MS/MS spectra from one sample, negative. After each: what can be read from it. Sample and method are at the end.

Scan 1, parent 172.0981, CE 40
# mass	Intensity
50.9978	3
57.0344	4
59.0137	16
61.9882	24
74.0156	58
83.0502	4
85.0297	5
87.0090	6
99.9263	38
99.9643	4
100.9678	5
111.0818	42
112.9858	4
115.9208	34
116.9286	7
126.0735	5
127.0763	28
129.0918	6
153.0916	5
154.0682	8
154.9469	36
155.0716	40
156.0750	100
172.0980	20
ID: Precursor loses NH3 to 155.0716, CH3NO to 127.0763. RT = 11.4 min

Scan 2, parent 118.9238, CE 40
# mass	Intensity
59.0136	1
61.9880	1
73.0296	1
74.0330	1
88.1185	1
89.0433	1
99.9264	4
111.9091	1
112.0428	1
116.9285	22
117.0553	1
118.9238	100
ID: Likely inorganic or metal-containing ion. RT = 11.5 min

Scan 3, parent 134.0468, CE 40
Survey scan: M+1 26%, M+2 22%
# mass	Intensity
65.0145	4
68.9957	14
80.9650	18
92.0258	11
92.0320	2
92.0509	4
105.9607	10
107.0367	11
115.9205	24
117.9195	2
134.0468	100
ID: Precursor loses HCN to 107.0367. RT = 11.5 min

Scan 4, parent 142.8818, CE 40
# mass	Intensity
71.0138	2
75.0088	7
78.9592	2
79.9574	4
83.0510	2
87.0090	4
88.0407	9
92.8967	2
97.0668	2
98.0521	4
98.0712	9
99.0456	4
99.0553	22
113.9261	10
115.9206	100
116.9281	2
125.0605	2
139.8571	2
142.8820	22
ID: Not annotated. The spectrum may be mixed. RT = 11.5 min

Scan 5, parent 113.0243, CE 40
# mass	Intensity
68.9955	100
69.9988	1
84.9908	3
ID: Ion formula probably C5H5O3-. Much of the strong signal is not assigned to this ion. The spectrum may be mixed. RT = 11.5 min

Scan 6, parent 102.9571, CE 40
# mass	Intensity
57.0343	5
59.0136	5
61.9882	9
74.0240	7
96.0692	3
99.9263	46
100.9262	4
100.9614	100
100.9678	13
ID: Not annotated. RT = 11.5 min

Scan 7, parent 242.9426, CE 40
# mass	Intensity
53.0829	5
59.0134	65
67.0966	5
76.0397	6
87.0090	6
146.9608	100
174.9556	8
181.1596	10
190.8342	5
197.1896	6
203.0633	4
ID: Unassigned. The spectrum may be mixed. RT = 11.5 min

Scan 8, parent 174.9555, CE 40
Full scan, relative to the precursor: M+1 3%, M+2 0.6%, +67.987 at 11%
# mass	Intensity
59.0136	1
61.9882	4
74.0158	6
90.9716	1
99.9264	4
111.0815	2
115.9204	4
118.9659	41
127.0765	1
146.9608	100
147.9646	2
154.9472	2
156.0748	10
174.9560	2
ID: Likely calcium adduct ion: CaC3H3O6-. This scan alone may not settle the call. RT = 11.5 min

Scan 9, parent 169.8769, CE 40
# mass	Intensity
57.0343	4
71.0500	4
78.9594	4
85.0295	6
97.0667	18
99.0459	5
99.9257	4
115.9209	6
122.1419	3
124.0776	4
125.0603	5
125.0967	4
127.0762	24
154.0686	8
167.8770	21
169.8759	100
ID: Unassigned. RT = 11.5 min

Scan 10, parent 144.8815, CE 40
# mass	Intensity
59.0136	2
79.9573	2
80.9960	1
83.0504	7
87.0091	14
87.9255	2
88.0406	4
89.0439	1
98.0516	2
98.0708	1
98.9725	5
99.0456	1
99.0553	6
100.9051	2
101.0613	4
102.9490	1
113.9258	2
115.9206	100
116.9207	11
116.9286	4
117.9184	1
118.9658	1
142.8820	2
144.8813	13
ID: No annotation. The spectrum may be mixed. RT = 11.5 min

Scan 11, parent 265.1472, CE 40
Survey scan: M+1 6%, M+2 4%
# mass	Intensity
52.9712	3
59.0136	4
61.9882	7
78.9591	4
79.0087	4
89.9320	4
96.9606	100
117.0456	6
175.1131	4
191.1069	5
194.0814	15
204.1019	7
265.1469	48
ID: Tentatively Dodecyl sulfate, CCCCCCCCCCCCOS(=O)(=O)O or a related isomer (C12H26O4S, [M-H]-). RT = 11.5 min.
Peak formulas, by exact mass: m/z 59.0136 C2H3O2-; m/z 96.9606 HO4S-; m/z 265.1469 precursor
Structure candidates for C12H26O4S [M-H]-, most likely first: Dodecyl sulfate, CCCCCCCCCCCCOS(=O)(=O)O (48%); other (52%)

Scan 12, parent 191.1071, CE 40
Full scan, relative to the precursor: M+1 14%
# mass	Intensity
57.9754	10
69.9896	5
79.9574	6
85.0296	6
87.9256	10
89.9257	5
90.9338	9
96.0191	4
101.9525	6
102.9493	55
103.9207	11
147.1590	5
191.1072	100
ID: Ion formula probably C12H15O2-. RT = 11.5 min

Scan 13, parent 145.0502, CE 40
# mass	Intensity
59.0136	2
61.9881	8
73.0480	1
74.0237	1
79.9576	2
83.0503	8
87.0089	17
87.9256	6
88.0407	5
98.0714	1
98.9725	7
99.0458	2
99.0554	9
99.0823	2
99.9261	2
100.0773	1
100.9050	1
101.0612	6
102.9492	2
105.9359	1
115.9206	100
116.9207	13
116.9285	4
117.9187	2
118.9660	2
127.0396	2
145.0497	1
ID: Composition C6H9O4-; not identified further. Much of the strong signal is not assigned to this ion. The spectrum may be mixed. RT = 11.5 min

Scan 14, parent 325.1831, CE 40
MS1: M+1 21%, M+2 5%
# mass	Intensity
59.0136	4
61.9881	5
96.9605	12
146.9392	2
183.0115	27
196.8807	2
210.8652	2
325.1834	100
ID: Ion formula probably C18H29O3S-. RT = 11.5 min.
Peak formulas, by exact mass: m/z 59.0136 C2H3O2-; m/z 183.0115 C8H7O3S-; m/z 325.1834 precursor

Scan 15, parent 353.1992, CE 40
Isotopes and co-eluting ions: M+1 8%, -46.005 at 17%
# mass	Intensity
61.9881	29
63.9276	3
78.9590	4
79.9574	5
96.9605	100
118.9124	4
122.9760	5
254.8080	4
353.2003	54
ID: Ion formula probably C16H33O6S-. RT = 11.5 min.
Peak formulas, by exact mass: m/z 96.9605 HO4S-; m/z 122.9760 C2H3O4S-; m/z 353.2003 precursor

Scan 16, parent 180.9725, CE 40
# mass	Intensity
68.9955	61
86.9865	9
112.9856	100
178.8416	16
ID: [M-H+HCOONa]- of C2HF3O2, probably Trifluoroacetic acid, O=C(O)C(F)(F)F. Likely class: Carboxylic acids and derivatives. This ion alone may not settle the call. The spectrum may be mixed. RT = 11.5 min.
Peak formulas, by exact mass: m/z 68.9955 CF3-; m/z 86.9865 CHFNaO2-; m/z 112.9856 C2F3O2-

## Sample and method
Source: Caenorhabditis elegans
Method: negative mode
Treatment: heat shock
Fraction: 4-4.5 min
Run details: fractionation: fraction 4-4.5 min
Data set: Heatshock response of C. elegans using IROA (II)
